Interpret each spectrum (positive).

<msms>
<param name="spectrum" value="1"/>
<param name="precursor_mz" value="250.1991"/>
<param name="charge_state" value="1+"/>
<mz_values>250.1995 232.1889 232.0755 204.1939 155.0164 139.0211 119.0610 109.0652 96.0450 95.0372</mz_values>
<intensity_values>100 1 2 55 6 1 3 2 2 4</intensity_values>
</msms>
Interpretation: Losses from the precursor: CH2O2 to 204.1939. Formula: undetermined. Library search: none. The spectrum may be mixed. RT = 5.0 min

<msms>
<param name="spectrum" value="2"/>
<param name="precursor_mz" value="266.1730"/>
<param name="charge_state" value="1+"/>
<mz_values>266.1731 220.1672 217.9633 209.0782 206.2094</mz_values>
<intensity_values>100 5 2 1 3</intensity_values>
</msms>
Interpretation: Best ion formula, uncertain: C13H25NNaO3+. RT = 5.0 min

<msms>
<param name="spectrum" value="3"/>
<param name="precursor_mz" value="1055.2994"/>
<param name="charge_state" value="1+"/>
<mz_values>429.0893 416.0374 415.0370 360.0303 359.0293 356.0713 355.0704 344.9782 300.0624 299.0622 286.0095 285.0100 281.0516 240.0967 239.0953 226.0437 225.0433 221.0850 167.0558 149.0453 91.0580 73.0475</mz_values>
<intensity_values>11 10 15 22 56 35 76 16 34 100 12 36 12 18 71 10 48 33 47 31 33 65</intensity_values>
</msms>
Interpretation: Low-mass fragments fit 149.0453 C5H9O5+. Formula: undetermined. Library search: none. RT = 5.0 min

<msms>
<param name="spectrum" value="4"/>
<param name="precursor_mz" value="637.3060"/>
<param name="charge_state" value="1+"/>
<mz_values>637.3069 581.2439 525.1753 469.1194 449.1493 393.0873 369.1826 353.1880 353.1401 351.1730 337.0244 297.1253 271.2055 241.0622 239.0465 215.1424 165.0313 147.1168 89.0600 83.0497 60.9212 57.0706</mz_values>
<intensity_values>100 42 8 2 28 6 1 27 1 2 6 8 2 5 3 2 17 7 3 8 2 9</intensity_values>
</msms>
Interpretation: Ion C33H51O8P2+, likely [M+H]+ of C33H50O8P2; structure open. A better scan would help confirm this. Confidence 0.71. RT = 4.8 min.
Candidates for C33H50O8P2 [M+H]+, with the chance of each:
CC(C)(C)c1ccc(OP2(=O)OCC3(CO2)COP(=O)(Oc2ccc(C(C)(C)C)cc2C(C)(C)C)OC3)c(C(C)(C)C)c1, p=0.27
not listed, p=0.73
Peak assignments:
57.0706 = C4H9+
83.0497 = C5H7O+
147.1168 = C11H15+
165.0313 = C5H10O4P+
297.1253 = C15H22O4P+
337.0244 = C11H15O8P2+
351.1730 = C19H28O4P+
353.1880 = C19H30O4P+
393.0873 = C15H23O8P2+
449.1493 = C19H31O8P2+
469.1194 = C21H27O8P2+
581.2439 = C29H43O8P2+
637.3069 = precursor

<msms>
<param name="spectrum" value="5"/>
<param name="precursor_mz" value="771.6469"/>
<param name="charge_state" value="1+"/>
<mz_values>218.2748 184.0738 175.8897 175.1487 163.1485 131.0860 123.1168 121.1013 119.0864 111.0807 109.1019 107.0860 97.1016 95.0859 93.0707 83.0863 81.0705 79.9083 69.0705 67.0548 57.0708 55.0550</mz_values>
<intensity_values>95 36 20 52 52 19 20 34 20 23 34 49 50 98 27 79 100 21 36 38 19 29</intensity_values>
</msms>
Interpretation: Low-mass fragments fit 163.1485 C12H19+, 131.0860 C10H11+, 121.1013 C9H13+, 119.0864 C9H11+, 111.0807 C7H11O+, 109.1019 C8H13+, 107.0860 C8H11+, 97.1016 C7H13+, 95.0859 C7H11+, 93.0707 C7H9+, 83.0863 C6H11+, 81.0705 C6H9+, 69.0705 C5H9+, 67.0548 C5H7+, 55.0550 C4H7+. Formula: undetermined. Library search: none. RT = 5.1 min

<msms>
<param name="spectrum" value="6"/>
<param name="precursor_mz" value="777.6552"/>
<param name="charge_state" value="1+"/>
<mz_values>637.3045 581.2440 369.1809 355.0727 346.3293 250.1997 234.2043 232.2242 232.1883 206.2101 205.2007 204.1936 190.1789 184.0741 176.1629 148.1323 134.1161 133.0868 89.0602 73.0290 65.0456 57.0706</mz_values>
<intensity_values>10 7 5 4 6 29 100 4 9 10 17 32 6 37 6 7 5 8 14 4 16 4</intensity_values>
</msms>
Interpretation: Low-mass fragments fit 133.0868 C6H13O3+, 89.0602 C4H9O2+. Formula: undetermined. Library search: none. RT = 4.9 min

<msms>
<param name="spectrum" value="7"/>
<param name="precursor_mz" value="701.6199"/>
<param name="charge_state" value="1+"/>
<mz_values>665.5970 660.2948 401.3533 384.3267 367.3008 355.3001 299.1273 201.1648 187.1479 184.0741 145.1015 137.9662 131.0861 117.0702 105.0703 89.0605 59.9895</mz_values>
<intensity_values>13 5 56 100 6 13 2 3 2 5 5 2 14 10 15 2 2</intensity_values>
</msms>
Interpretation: Best ion formula, uncertain: C44H81N2O4+. Likely class: Fatty Acyls. Confidence 0.67. RT = 4.9 min.
Candidates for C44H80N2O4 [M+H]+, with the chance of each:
CCCCCCC(O)CCCCCCCCCCC(=O)NCc1cccc(CNC(=O)CCCCCCCCCCC(O)CCCCCC)c1, p=0.43
not listed, p=0.57
Peak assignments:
105.0703 = C8H9+
117.0702 = C9H9+
131.0861 = C10H11+
145.1015 = C11H13+
355.3001 = C25H39O+
367.3008 = C26H39O+
384.3267 = C26H42NO+
401.3533 = C26H45N2O+

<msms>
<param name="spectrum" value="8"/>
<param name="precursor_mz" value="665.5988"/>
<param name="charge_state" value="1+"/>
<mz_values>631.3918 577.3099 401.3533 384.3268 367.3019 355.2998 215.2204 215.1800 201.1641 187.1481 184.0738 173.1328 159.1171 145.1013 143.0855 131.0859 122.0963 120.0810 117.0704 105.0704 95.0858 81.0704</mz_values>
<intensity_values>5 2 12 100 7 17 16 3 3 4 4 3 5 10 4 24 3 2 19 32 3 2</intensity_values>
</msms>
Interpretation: Best ion formula, uncertain: C44H77N2O2+. Confidence 0.53. RT = 4.9 min.
Candidates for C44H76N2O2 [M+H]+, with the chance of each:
CCCCCCCCC=CCCCCCCCC(=O)NCc1cccc(CNC(=O)CCCCCCCC=CCCCCCCCC)c1, p=0.10
CCCCCCCCC=CCCCCCCCC(=O)NCc1ccc(CNC(=O)CCCCCCCC=CCCCCCCCC)cc1, p=0.05
not listed, p=0.85
Peak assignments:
105.0704 = C8H9+
117.0704 = C9H9+
131.0859 = C10H11+
145.1013 = C11H13+
159.1171 = C12H15+
187.1481 = C14H19+
355.2998 = C25H39O+
367.3019 = C26H39O+
384.3268 = C26H42NO+
401.3533 = C26H45N2O+

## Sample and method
Source: Danio rerio
Instrument: Thermo Q Exactive HF-X Orbitrap
Study design: Lipidomics of skeletal muscle from zebrafish lacking Tango2, a gene mutated in human episodic rhabdomyolysis, compared with wild-type siblings. The study asks how Tango2 deficiency alters glycerolipid composition at the basal state.
Sample: method: reversed phase C18, positive/negative switching, lipidomics; material: muscle; time: 4 weeks; genotype: tango2 mutant; chromatography: Reversed phase; ACQUITY UPLC BEH C18 (100 x 2.1mm,1.7um)
Data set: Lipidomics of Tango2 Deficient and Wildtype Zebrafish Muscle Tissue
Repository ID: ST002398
